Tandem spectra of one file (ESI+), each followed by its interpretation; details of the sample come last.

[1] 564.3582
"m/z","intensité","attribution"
"89.059","117","C4H9O2+ (piece *CCOCCO)"
"133.085","264","C6H13O3+ (piece *CCOCCOCCO)"
"167.068","60",""
"177.122","104",""
"198.135","46",""
"265.141","48","C15H21O4+"
"267.102","60","C17H15O3+"
"267.123","44","C14H19O5+"
"283.157","82",""
"307.165","57",""
"363.151","42","C12H27O12+"
"405.111","42",""
"441.251","44",""
"498.139","42",""
"547.335","475","C24H51O13+"
"548.336","94",""
"549.332","99",""
"564.360","999","precursor"
Assignment: [M+NH4]+ of C24H50O13, probably dodecaethylene glycol, OCCOCCOCCOCCOCCOCCOCCOCCOCCOCCOCCOCCO. This scan alone may not settle the call. (p = 0.80). Eluted at 171 s.
Structure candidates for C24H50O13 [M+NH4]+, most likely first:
- 80% dodecaethylene glycol, OCCOCCOCCOCCOCCOCCOCCOCCOCCOCCOCCOCCO
- 20% none of these

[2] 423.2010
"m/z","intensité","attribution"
"107.050","43","C7H7O+"
"149.064","45",""
"161.095","44","C11H13O+"
"163.073","120",""
"167.070","999","C9H11O3+"
"168.069","95",""
"179.071","101","C10H11O3+"
"181.084","47","C10H13O3+"
"193.087","109","C11H13O3+"
"211.063","44",""
"233.113","56",""
"291.104","57",""
"355.155","114","C21H23O5+"
"356.173","46",""
"387.180","117","C22H27O6+"
"405.189","228","C22H29O7+"
"406.191","54",""
"421.151","47",""
Assignment: [M+H]+ of C22H30O8; best candidate, uncertain: 5,5'-Dimethoxysecoisolariciresinol, COc1cc(CC(CO)C(CO)Cc2cc(OC)c(O)c(OC)c2)cc(OC)c1O. (p = 0.54). Eluted at 177 s.
Structure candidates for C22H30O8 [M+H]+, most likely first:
- 54% 5,5'-Dimethoxysecoisolariciresinol, COc1cc(CC(CO)C(CO)Cc2cc(OC)c(O)c(OC)c2)cc(OC)c1O
- 46% none of these

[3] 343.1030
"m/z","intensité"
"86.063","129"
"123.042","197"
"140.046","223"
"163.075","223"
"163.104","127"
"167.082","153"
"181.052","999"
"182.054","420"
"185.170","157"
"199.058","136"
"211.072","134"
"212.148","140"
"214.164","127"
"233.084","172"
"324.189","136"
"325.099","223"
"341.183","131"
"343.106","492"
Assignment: Composition C15H19O9+; not identified further. This scan alone may not settle the call. Much of the strong signal is not assigned to this ion. Eluted at 168 s.

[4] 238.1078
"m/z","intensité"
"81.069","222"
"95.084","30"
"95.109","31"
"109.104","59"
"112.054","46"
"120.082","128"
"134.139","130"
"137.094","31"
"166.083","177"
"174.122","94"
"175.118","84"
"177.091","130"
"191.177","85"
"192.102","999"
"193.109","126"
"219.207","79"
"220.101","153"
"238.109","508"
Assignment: Mass differences fit CH2O2 to 192.102. Formula candidates: C12H16NO4+ 0.89. If right, neutral C12H15NO4, [M+H]+. Assuming C12H16NO4+: fragment formulas: 192.102 C11H14NO2+, 177.091 C11H13O2+, 81.069 C6H9+. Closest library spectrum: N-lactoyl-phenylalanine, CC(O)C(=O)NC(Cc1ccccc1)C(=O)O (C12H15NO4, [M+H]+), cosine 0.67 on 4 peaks; too weak to name it. Eluted at 170 s.

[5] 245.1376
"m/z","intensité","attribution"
"91.051","59",""
"93.069","55","C7H9+"
"97.102","107","C7H13+"
"107.084","11",""
"124.083","54",""
"125.099","63",""
"170.057","32",""
"189.111","267","C9H17O4+"
"209.152","51",""
"227.129","88","C12H19O4+"
"238.052","52",""
"245.140","999","precursor"
Assignment: Best ion formula, uncertain: C12H21O5+. (p = 0.82). Eluted at 181 s.
Structure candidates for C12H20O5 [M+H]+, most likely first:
- 11% (4-acetyloxy-3,6-dimethyloxan-2-yl)methyl acetate, CC(=O)OCC1OC(C)CC(OC(C)=O)C1C
- 5% CC(=O)OCC1OC(C)CC(C)C1OC(C)=O
- 3% (3-acetyloxy-2,2,5-trimethyloxan-4-yl) acetate, CC(=O)OC1C(C)COC(C)(C)C1OC(C)=O
- 81% none of these

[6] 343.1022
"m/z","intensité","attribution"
"97.027","35",""
"127.033","35",""
"145.044","34",""
"155.068","43",""
"169.118","35",""
"181.050","999","C9H9O4+"
"182.056","52",""
"185.166","49",""
"199.067","40",""
"211.144","33",""
"213.159","111",""
"245.180","45",""
"265.148","36",""
"281.217","32",""
"325.093","92","C15H17O8+"
"326.211","39",""
"341.198","41",""
"341.270","59",""
Assignment: Ion C15H19O9+, likely [M+H]+ of C15H18O9; structure open. (p = 0.83). Eluted at 166 s.

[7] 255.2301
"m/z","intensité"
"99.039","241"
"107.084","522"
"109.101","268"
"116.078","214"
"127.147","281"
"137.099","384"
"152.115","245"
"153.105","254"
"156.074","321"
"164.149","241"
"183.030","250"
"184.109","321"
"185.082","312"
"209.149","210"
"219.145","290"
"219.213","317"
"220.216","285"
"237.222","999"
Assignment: Small ions: 127.147 C9H19+, 109.101 C8H13+. Formula: undetermined. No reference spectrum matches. Eluted at 183 s.

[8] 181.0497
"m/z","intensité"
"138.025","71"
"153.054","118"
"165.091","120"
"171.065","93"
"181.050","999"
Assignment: Ion C9H9O4+, likely [M+H]+ of C9H8O4; structure open. Eluted at 168 s.

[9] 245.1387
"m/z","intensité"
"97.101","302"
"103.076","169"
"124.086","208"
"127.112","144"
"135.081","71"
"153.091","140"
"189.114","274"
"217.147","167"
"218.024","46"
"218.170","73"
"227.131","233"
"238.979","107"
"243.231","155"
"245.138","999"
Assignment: Best ion formula, uncertain: C12H21O5+. This scan alone may not settle the call. Eluted at 174 s.

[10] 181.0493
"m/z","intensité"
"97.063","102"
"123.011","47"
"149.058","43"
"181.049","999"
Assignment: Composition C9H9O4+; not identified further. This scan alone may not settle the call. Eluted at 170 s.

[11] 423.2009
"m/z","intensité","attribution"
"161.060","44","C10H9O2+"
"163.075","67","C10H11O2+"
"167.070","999","C9H11O3+"
"168.073","111",""
"173.062","47",""
"181.091","49",""
"193.086","107","C11H13O3+"
"207.096","37",""
"233.118","34",""
"237.114","44",""
"251.127","49","C14H19O4+"
"291.097","31",""
"323.130","32",""
"355.155","117","C21H23O5+"
"356.164","34",""
"387.182","151","C22H27O6+"
"405.190","223","C22H29O7+"
"406.190","66",""
Assignment: [M+H]+ of C22H30O8; best candidate, uncertain: 5,5'-Dimethoxysecoisolariciresinol, COc1cc(CC(CO)C(CO)Cc2cc(OC)c(O)c(OC)c2)cc(OC)c1O. Class: Dibenzylbutane lignans. (p = 0.56). Eluted at 180 s.
Structure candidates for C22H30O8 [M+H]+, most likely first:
- 56% 5,5'-Dimethoxysecoisolariciresinol, COc1cc(CC(CO)C(CO)Cc2cc(OC)c(O)c(OC)c2)cc(OC)c1O
- 44% none of these

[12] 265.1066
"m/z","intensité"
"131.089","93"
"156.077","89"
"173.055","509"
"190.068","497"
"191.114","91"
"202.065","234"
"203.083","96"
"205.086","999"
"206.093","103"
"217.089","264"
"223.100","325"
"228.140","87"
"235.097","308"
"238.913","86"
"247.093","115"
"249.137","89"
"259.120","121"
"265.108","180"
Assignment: Composition C14H17O5+; not identified further. This scan alone may not settle the call. Eluted at 183 s.

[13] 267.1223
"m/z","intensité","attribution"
"95.086","30",""
"157.067","30",""
"159.081","55","C11H11O+"
"167.095","37",""
"187.078","66",""
"189.089","30",""
"191.100","33",""
"204.077","80",""
"205.094","31",""
"219.106","62",""
"231.101","89","C14H15O3+"
"249.112","999","C14H17O4+"
"250.117","101",""
"251.170","32",""
"253.138","38",""
"265.104","28",""
"265.152","29",""
"267.121","98","precursor"
Assignment: Best ion formula, uncertain: C14H19O5+. This scan alone may not settle the call. (p = 0.75). Eluted at 166 s.

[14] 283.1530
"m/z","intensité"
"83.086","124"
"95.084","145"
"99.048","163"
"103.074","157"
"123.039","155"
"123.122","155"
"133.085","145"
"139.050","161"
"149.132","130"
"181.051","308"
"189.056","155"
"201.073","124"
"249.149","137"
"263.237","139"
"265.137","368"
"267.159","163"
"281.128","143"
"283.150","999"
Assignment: Small ions: 83.086 C6H11+. Formula: undetermined. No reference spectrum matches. Eluted at 172 s.

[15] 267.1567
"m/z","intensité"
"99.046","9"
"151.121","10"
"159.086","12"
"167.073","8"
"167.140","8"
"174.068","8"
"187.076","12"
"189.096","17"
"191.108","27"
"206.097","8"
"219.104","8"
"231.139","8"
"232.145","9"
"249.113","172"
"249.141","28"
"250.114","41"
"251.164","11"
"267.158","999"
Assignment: Best ion formula, uncertain: C15H23O4+. This scan alone may not settle the call. Eluted at 175 s.

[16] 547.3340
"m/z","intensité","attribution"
"89.057","77",""
"133.085","477","C6H13O3+ (piece *CCOCCOCCO)"
"168.052","80",""
"176.101","92",""
"177.112","815","C8H17O4+ (piece *CCOCCOCCOCCO)"
"205.147","74",""
"213.089","103",""
"219.098","77",""
"221.136","103",""
"239.154","71",""
"266.161","78",""
"283.174","73","C12H27O7+ (piece *OCCOCCOCCOCCOCCOCCO)"
"285.125","114",""
"324.931","100",""
"364.171","73",""
"503.300","121",""
"545.210","246",""
"547.328","999","precursor"
Assignment: [M+H]+ of C24H50O13, probably dodecaethylene glycol, OCCOCCOCCOCCOCCOCCOCCOCCOCCOCCOCCOCCO. This scan alone may not settle the call. (p = 0.74). Eluted at 172 s.
Structure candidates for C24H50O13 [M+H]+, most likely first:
- 74% dodecaethylene glycol, OCCOCCOCCOCCOCCOCCOCCOCCOCCOCCOCCOCCO
- 3% OCCOCCOCCOCCOCCOCCCCOCCOCCOCCOCCOCCOO
- 23% none of these

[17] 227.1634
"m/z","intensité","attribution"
"109.101","439","C8H13+"
"121.105","112",""
"122.025","98",""
"123.079","153","C8H11O+"
"124.079","98",""
"127.112","739","C8H15O+"
"133.099","112",""
"133.998","128",""
"149.134","121","C11H17+"
"151.109","102",""
"153.091","107","C9H13O2+"
"169.084","103",""
"176.022","141",""
"185.044","130",""
"209.155","999","C13H21O2+"
"209.195","100",""
"211.157","159",""
"213.009","189",""
Assignment: Ion C13H23O3+, likely [M+H]+ of C13H22O3; structure open. (p = 0.72). Eluted at 177 s.
Structure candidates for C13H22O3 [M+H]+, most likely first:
- 18% 6,6-dimethyl-2,5,10-undecanetrione, CC(=O)CCCC(C)(C)C(=O)CCC(C)=O
- 6% CC1CC2(C)OC(C)(C1)C1OC(C)(C)OC12
- 3% CC12CCC(O)C(C)(C)C13CCC(C2)OO3
- 73% none of these

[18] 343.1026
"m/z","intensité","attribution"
"118.087","39",""
"123.043","38",""
"167.052","41",""
"177.090","55","C11H13O2+"
"181.048","999","C9H9O4+"
"182.052","83",""
"191.061","48",""
"199.058","42",""
"207.069","45",""
"227.135","47",""
"243.174","58",""
"276.145","49",""
"283.145","42",""
"325.089","116",""
"325.189","44",""
"326.103","64",""
"329.388","41",""
"343.102","88","precursor"
Assignment: Best ion formula, uncertain: C15H19O9+. (p = 0.60). Eluted at 169 s.

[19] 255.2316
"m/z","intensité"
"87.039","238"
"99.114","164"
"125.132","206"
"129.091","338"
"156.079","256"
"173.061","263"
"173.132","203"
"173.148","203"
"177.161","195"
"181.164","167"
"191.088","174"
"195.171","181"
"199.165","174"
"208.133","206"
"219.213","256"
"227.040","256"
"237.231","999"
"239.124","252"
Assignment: Best ion formula, uncertain: C16H31O2+. Much of the strong signal is not assigned to this ion. Eluted at 165 s.

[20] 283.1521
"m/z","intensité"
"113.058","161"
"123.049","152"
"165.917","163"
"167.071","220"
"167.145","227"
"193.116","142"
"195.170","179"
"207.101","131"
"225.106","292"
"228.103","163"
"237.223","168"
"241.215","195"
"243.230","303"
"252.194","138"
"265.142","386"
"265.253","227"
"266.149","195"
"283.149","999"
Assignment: Mass differences fit H2O to 265.142. Formula: undetermined. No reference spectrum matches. Eluted at 170 s.

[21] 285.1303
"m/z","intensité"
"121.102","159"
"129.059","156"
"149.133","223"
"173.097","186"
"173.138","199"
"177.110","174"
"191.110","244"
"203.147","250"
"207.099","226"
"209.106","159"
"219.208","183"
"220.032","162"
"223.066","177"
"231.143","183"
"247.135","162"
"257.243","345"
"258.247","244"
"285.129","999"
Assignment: Small ions: 173.138 C7H17N4O+, 121.102 C9H13+. Formula: undetermined. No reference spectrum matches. Eluted at 176 s.

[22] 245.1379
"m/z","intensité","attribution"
"97.025","36",""
"97.097","16",""
"98.101","20",""
"125.098","18",""
"127.099","24",""
"135.083","40",""
"158.090","18",""
"167.113","23",""
"171.101","81","C9H15O3+"
"185.111","21",""
"189.112","224","C9H17O4+"
"191.101","28",""
"227.126","232","C12H19O4+"
"228.127","60",""
"243.223","18",""
"245.137","999","precursor"
Assignment: Composition C12H21O5+; not identified further. This scan alone may not settle the call. (p = 0.97). Eluted at 180 s.

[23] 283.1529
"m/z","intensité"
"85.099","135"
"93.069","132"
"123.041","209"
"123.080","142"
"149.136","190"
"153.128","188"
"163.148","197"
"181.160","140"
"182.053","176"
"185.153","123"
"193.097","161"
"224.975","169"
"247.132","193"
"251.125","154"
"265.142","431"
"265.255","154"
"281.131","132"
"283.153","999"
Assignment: Ion C15H23O5+, likely [M+H]+ of C15H22O5; structure open. Eluted at 168 s.

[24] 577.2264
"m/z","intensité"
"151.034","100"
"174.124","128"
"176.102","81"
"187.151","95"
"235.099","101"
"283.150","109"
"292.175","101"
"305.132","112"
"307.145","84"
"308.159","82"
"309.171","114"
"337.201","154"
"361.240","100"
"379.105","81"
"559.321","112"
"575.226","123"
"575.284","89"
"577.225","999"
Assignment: Best ion formula, uncertain: C27H38NaO12+. This scan alone may not settle the call. Eluted at 183 s.

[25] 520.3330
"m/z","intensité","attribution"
"89.057","61",""
"133.086","194","C6H13O3+ (piece *CCOCCOCCO)"
"163.040","56","C9H7O3+"
"175.096","62","C8H15O4+"
"189.087","53",""
"191.062","53",""
"219.099","532",""
"221.140","64",""
"225.035","54",""
"274.174","52",""
"279.127","78",""
"280.120","61",""
"354.213","50",""
"481.314","53",""
"503.309","730","C22H47O12+"
"504.314","190",""
"518.262","60",""
"520.333","999","precursor"
Assignment: [M+NH4]+ of C22H46O12, probably undecaethylene glycol, OCCOCCOCCOCCOCCOCCOCCOCCOCCOCCOCCO. This scan alone may not settle the call. (p = 0.71). Eluted at 166 s.
Structure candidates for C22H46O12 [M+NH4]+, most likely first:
- 71% undecaethylene glycol, OCCOCCOCCOCCOCCOCCOCCOCCOCCOCCOCCO
- 29% none of these

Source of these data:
Organism: Homo sapiens
MS platform: maXis
Preparation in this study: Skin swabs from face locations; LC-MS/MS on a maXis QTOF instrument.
Sample metadata: treatment: Colgate facial cleanser; material: facial skin swab; time: day 1, 24 hours after first use
Dataset: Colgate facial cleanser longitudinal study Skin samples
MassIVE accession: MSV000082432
